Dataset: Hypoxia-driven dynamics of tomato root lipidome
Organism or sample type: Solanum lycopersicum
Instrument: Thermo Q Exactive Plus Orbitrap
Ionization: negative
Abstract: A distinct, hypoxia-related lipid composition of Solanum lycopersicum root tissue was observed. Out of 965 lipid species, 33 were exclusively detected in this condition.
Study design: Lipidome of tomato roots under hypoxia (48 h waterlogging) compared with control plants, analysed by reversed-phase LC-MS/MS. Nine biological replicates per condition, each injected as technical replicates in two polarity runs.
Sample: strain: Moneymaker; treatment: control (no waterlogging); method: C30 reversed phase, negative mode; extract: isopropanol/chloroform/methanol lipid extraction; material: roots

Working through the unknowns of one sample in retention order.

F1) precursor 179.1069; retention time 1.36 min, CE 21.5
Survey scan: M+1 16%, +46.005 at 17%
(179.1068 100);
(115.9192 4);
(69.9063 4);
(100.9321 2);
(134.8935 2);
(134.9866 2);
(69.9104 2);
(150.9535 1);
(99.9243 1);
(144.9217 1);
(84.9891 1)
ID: Reads as inorganic or metal-containing ion.

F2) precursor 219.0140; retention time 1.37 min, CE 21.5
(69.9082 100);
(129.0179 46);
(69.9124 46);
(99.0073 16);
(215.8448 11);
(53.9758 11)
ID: Best ion formula, uncertain: C7H7O8-. A better scan would help confirm this.

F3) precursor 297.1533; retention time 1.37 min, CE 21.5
(297.1528 100) (precursor);
(235.1699 3) (C15H23O2- loss of CH2OS);
(253.2156 2)
ID: Ion C16H25O3S-, likely [M-H]- of C16H26O3S; structure open. Class: Benzene and substituted derivatives. A better scan would help confirm this.

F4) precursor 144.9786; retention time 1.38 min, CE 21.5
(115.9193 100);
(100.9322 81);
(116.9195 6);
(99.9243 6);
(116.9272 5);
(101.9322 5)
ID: Reads as inorganic or metal-containing ion. The spectrum may be mixed.

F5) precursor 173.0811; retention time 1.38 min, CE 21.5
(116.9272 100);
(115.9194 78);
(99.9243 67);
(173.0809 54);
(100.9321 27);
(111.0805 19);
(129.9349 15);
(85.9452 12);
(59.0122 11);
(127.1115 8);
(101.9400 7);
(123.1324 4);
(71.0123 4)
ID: Reads as inorganic or metal-containing ion.

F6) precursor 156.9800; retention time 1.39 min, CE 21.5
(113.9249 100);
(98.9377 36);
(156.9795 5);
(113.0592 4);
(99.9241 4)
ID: Reads as inorganic or metal-containing ion.

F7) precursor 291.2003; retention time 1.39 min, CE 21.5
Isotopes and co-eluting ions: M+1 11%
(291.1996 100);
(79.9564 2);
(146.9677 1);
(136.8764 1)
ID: Best ion formula, uncertain: C15H31O3S-. A better scan would help confirm this.

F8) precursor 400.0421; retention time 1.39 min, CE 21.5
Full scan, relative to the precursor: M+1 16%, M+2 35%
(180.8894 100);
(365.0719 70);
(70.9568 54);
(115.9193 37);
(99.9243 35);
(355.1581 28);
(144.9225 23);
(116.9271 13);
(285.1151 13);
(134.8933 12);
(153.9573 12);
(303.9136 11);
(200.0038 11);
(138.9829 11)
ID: Reads as inorganic or metal-containing ion.

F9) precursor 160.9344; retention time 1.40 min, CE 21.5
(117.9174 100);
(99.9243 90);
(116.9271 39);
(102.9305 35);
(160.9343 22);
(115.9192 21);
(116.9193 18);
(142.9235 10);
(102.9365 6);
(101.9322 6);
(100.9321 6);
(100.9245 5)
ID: Reads as inorganic or metal-containing ion. The spectrum may be mixed.

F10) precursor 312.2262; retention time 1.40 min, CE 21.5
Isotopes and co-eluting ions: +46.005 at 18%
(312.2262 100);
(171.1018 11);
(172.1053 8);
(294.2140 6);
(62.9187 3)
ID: The ion is C18H31O4-. What was isolated is the M+1 isotope of that ion.

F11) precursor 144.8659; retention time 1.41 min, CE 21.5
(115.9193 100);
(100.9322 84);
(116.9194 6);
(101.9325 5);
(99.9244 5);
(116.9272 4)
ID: Reads as inorganic or metal-containing ion. The spectrum may be mixed.

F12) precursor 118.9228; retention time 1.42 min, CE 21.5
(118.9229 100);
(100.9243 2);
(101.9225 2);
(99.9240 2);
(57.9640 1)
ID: Reads as inorganic or metal-containing ion. The spectrum may be mixed.

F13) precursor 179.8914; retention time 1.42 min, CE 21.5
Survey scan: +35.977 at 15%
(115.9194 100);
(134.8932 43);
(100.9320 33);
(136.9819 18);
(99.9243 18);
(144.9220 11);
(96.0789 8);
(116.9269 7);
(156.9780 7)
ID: Reads as inorganic or metal-containing ion.

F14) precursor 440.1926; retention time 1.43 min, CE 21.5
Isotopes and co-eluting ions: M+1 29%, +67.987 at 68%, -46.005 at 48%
(334.1660 100) (C18H24NO5-);
(394.1873 24) (C20H28NO7- loss of CH2O2);
(224.8373 6);
(328.7220 6);
(272.8166 6);
(91.0665 5);
(114.0000 5);
(71.1005 5)
ID: Best ion formula, uncertain: C21H30NO9-.

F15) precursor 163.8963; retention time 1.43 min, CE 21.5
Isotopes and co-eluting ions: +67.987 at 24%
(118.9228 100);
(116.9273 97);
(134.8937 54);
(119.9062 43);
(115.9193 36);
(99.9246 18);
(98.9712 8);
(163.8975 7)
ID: Reads as inorganic or metal-containing ion.

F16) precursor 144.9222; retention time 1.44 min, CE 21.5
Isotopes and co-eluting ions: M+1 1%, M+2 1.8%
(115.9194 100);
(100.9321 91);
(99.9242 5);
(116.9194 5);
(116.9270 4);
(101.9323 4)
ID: Reads as inorganic or metal-containing ion.
